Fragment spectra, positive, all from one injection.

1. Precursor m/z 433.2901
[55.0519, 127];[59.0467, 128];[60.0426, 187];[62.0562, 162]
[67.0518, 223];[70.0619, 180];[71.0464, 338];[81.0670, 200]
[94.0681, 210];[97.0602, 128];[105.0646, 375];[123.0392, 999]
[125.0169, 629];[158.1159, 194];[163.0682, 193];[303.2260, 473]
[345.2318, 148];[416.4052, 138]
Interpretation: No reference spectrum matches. No formula scored well. Small ions: 105.0646 C3H9N2O2+. Elutes at 3.6 min.

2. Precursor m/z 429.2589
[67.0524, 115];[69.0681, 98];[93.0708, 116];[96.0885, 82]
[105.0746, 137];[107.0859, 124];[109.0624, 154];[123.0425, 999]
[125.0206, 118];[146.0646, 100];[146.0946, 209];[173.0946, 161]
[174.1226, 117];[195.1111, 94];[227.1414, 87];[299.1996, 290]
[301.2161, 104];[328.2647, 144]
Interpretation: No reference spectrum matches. No formula scored well. Small ions: 107.0859 C8H11+, 93.0708 C7H9+. Elutes at 3.7 min.

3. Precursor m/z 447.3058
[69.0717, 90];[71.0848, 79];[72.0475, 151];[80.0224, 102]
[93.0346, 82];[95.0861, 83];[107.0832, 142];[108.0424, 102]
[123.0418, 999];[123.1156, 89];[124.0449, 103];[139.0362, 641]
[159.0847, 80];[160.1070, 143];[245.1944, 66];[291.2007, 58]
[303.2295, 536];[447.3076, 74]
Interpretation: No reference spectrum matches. No formula scored well. Small ions: 95.0861 C7H11+, 71.0848 C5H11+. Elutes at 3.8 min.

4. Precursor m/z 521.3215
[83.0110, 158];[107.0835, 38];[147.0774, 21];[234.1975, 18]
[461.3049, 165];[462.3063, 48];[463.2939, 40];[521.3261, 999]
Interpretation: Tentative composition C31H46NaO5+. Elutes at 4.1 min.
Fragment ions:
- 521.3261: C31H46NaO5+ (precursor)
- 147.0774: C8H12NaO+
- 83.0110: C2H4NaO2+

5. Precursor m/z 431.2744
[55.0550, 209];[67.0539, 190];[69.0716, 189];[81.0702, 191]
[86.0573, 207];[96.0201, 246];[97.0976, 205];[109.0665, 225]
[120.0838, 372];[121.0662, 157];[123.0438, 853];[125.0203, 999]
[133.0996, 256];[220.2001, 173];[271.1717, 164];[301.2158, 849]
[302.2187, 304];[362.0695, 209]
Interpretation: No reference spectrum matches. No formula scored well. Small ions: 81.0702 C6H9+, 55.0550 C4H7+. Elutes at 3.7 min.

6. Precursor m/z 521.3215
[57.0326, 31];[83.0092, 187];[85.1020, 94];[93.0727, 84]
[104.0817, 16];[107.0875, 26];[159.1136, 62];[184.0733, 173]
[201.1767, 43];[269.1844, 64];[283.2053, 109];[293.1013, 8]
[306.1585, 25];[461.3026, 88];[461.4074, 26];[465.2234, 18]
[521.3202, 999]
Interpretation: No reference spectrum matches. No formula scored well. Neutral losses: C2H4O2 to 461.3026. Small ions: 104.0817 C3H10N3O+, 85.1020 C6H13+, 57.0326 C3H5O+. Elutes at 4.1 min.

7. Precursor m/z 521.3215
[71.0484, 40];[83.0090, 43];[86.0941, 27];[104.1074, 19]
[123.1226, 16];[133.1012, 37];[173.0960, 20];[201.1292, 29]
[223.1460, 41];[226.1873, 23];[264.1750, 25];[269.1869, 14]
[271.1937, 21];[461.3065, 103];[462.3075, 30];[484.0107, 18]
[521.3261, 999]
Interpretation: Likely formula C31H46O5 ([M+Na]+, ion C31H46NaO5+). Likely class: Steroids and steroid derivatives. Another ion of the same compound would help confirm this. Elutes at 4.1 min.
Fragment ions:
- 521.3261: C31H46NaO5+ (precursor)
- 461.3065: C31H41O3+ (H5NaO2 lost)
- 269.1869: C17H26NaO+
- 173.0960: C12H13O+
- 133.1012: C10H13+
- 83.0090: C2H4NaO2+
- 71.0484: C4H7O+

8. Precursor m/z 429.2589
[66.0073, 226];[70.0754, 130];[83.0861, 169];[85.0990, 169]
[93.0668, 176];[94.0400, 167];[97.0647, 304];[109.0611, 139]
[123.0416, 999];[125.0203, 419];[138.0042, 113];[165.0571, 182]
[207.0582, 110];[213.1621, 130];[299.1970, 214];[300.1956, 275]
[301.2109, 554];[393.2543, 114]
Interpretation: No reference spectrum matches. No formula scored well. Small ions: 83.0861 C6H11+. Elutes at 3.7 min.

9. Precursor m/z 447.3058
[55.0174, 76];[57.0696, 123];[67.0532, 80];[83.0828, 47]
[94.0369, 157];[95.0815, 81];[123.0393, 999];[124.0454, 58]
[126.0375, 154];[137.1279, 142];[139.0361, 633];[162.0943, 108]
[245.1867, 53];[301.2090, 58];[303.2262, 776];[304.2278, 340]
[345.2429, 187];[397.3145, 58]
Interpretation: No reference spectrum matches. No formula scored well. Small ions: 57.0696 C4H9+, 55.0174 C3H3O+. Elutes at 4.0 min.

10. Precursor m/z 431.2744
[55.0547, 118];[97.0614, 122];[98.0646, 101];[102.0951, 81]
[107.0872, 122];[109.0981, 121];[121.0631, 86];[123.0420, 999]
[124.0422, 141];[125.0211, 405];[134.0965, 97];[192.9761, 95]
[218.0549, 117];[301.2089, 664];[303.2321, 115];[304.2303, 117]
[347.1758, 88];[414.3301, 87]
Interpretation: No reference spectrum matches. No formula scored well. Small ions: 134.0965 C9H12N+, 55.0547 C4H7+. Elutes at 3.7 min.

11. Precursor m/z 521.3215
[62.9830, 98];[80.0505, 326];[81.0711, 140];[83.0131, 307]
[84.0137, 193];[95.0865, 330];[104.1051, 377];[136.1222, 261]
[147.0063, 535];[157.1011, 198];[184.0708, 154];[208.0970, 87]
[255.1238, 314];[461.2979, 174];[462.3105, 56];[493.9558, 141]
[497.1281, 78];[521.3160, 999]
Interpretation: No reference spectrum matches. No formula scored well. Small ions: 157.1011 C12H13+, 95.0865 C7H11+, 83.0131 C4H3O2+, 81.0711 C6H9+, 80.0505 C5H6N+. Elutes at 4.1 min.

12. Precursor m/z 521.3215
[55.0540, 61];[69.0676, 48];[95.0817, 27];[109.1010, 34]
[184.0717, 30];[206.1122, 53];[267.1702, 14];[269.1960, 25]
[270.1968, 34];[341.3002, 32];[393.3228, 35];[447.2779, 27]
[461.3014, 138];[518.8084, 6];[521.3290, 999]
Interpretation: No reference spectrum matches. No formula scored well. Neutral losses: C2H4O2 to 461.3014. Small ions: 109.1010 C8H13+, 55.0540 C4H7+. Elutes at 4.1 min.

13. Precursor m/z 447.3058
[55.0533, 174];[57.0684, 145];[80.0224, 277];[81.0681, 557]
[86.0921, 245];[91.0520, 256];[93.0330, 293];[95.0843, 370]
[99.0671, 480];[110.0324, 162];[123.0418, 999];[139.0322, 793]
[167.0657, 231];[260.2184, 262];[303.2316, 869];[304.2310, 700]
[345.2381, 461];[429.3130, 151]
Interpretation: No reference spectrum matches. No formula scored well. Small ions: 57.0684 C4H9+, 55.0533 C4H7+. Elutes at 4.0 min.

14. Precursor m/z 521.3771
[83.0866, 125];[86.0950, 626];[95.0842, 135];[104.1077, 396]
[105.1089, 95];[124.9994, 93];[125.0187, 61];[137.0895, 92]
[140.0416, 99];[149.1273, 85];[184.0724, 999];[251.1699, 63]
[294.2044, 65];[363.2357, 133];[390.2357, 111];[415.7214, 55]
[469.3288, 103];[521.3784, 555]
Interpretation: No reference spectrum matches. No formula scored well. Small ions: 149.1273 C6H17N2O2+, 104.1077 C5H14NO+, 86.0950 C5H12N+, 83.0866 C6H11+. Commonly read as 104.1077 (choline), though other structures fit. Elutes at 3.9 min.

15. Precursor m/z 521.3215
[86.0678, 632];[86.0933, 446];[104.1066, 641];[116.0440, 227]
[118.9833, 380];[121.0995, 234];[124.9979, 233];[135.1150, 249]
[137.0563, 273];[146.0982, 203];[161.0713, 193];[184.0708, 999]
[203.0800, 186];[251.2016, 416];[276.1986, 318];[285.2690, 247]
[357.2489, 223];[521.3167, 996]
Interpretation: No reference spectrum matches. No formula scored well. Small ions: 104.1066 C5H14NO+. Commonly read as 104.1066 (choline), though other structures fit. Elutes at 4.1 min.

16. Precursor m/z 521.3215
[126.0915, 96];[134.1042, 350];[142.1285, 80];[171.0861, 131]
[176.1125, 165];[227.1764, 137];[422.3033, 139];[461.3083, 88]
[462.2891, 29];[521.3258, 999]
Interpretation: Tentative composition C31H46NaO5+. Another ion of the same compound would help confirm this. Elutes at 4.1 min.

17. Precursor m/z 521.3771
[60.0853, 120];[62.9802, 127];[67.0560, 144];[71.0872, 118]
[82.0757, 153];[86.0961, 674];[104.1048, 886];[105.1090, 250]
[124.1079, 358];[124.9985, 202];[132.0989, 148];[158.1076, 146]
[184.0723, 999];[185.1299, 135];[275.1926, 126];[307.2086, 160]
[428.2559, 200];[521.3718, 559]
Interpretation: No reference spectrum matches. No formula scored well. Small ions: 86.0961 C5H12N+. Elutes at 3.9 min.

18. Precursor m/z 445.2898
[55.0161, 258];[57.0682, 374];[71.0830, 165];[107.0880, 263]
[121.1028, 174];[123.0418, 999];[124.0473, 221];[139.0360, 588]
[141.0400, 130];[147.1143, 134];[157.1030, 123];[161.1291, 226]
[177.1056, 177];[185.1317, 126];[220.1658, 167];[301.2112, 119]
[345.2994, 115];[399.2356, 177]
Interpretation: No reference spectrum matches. No formula scored well. Elutes at 3.9 min.

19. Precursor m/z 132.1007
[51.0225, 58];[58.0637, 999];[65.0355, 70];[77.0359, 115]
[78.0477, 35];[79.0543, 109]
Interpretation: Likely formula C6H13NO2 ([M+H]+, ion C6H14NO2+). Elutes at 3.6 min.
Fragment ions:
- 79.0543: C6H7+ (2 H2O + NH3 lost)
- 58.0637: C3H8N+ (C3H6O2 lost)
- 51.0225: C4H3+ (C2H11NO2 lost)

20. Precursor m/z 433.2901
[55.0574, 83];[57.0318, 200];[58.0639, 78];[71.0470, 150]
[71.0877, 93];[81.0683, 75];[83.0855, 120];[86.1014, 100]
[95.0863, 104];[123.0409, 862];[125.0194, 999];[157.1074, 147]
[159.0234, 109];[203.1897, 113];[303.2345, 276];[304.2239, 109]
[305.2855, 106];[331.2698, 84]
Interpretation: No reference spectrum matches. No formula scored well. Small ions: 95.0863 C7H11+, 83.0855 C6H11+, 58.0639 C3H8N+. Elutes at 3.8 min.

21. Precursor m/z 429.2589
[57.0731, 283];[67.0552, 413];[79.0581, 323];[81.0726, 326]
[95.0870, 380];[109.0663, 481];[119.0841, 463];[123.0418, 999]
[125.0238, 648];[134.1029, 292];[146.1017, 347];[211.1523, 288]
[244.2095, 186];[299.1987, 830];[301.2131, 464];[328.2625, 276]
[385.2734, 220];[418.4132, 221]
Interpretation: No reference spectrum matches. No formula scored well. Small ions: 67.0552 C5H7+. Elutes at 3.7 min.

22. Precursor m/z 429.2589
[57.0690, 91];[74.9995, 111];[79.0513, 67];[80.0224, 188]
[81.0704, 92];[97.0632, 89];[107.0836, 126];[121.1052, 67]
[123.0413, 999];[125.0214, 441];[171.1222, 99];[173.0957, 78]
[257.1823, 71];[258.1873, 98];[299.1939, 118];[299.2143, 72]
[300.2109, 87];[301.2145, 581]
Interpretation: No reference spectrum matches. No formula scored well. Small ions: 81.0704 C6H9+, 57.0690 C4H9+. Elutes at 3.7 min.

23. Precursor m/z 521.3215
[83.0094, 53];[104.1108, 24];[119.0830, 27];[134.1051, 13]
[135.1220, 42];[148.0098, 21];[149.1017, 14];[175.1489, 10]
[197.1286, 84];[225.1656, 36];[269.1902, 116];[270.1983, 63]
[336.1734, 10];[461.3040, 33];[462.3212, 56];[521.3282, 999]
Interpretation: Likely formula C31H46O5 ([M+Na]+, ion C31H46NaO5+). Likely class: Steroids and steroid derivatives. Another ion of the same compound would help confirm this. Elutes at 4.1 min.
Fragment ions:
- 521.3282: C31H46NaO5+ (precursor)
- 269.1902: C19H25O+
- 175.1489: C13H19+
- 83.0094: C2H4NaO2+

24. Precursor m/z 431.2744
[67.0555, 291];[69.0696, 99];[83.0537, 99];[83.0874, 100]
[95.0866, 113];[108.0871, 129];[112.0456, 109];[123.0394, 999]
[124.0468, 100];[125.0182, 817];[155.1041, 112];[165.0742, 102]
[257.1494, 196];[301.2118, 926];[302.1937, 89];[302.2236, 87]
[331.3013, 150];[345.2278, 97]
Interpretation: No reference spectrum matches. No formula scored well. Small ions: 95.0866 C7H11+, 69.0696 C5H9+, 67.0555 C5H7+. Elutes at 3.7 min.

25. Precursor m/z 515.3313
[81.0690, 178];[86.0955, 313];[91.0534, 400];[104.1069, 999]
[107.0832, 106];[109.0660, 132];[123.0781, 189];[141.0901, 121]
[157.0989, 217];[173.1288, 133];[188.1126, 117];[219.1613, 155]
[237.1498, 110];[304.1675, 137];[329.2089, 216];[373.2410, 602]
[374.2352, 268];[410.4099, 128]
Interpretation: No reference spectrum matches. No formula scored well. Small ions: 109.0660 C7H9O+, 104.1069 C5H14NO+, 86.0955 C5H12N+. Commonly read as 104.1069 (choline), 86.0955 (leucine or isoleucine immonium), though other structures fit. Elutes at 3.8 min.

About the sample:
Organism listed for the study: Marine sponges, algae and tunicates
Study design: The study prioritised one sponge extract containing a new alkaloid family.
Material: marine sponge n-BuOH extract
Extract: n-BuOH partition of EtOH extract
Method: UPLC-QTOF MS/MS, Agilent 6545
Title: Marine Specimens Lab
Accession: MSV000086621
